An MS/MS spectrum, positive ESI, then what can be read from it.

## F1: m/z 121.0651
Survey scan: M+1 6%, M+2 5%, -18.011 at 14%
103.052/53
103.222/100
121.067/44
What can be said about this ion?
Ion formula probably C8H9O+. A better scan would help confirm this. Some main peaks are unassigned, so the spectrum may be mixed. RT = 73 s CE 15.

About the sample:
Mass spectrometer: Waters SYNAPT G2-S
